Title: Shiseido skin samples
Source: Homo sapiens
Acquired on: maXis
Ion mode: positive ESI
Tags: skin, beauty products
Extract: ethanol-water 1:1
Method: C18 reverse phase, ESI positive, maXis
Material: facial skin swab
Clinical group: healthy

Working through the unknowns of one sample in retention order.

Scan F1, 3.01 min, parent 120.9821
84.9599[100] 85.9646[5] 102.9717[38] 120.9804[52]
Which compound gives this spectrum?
Mass differences fit H2O to 102.9717, 2 H2O to 84.9599.

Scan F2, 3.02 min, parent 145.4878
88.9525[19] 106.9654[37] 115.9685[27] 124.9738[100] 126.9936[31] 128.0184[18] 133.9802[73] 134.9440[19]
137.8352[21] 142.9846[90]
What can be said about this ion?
Reads as inorganic or metal-containing ion. (p = 0.80)

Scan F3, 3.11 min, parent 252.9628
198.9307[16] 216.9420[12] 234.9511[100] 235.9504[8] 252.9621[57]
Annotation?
Reads as inorganic or metal-containing ion. (p = 0.80)

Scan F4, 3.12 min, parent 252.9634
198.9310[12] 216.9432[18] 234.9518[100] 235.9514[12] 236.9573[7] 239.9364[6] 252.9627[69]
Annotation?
Reads as inorganic or metal-containing ion. (p = 0.80)

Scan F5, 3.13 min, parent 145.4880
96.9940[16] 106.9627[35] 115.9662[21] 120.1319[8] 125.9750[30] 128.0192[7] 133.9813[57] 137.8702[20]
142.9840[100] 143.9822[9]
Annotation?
Reads as inorganic or metal-containing ion. (p = 0.80)

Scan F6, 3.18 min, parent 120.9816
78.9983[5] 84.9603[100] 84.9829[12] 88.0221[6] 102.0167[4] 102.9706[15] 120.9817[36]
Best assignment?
Reads as inorganic or metal-containing ion. A better scan would help confirm this. (p = 0.76)

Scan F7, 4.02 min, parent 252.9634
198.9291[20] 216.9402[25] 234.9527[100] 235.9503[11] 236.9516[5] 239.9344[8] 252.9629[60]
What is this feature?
Reads as inorganic or metal-containing ion. (p = 0.80)

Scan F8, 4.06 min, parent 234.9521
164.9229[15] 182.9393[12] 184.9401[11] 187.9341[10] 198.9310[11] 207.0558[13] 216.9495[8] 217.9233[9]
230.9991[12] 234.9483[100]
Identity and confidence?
Reads as inorganic or metal-containing ion. A better scan would help confirm this. (p = 0.75)

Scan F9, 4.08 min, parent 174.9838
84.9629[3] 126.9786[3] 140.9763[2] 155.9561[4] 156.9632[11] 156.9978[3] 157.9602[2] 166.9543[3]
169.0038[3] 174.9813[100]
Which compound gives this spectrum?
Reads as inorganic or metal-containing ion. A better scan would help confirm this. (p = 0.74)

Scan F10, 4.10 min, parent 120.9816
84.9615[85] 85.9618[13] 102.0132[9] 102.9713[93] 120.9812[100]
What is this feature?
Reads as inorganic or metal-containing ion. A better scan would help confirm this. (p = 0.78)

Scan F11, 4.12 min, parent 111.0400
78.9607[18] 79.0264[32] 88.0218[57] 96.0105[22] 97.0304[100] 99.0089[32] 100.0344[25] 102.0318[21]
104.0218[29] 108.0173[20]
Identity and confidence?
Not annotated.

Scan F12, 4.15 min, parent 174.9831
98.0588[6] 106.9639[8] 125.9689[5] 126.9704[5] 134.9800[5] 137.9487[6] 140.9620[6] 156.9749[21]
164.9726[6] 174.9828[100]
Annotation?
Reads as inorganic or metal-containing ion. A better scan would help confirm this. (p = 0.75)

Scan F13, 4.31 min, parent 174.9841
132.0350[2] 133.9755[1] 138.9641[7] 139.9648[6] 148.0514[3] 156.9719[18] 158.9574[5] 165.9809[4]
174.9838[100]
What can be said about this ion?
Reads as inorganic or metal-containing ion. A better scan would help confirm this. (p = 0.61)

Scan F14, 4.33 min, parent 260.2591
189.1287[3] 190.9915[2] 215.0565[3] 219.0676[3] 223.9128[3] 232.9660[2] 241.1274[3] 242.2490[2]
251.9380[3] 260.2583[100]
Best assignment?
Composition C15H34NO2+; not identified further. A better scan would help confirm this.

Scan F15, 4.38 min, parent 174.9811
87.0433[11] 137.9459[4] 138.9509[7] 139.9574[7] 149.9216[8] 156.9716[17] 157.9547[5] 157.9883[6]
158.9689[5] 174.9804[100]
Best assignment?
Reads as inorganic or metal-containing ion. (p = 0.80)
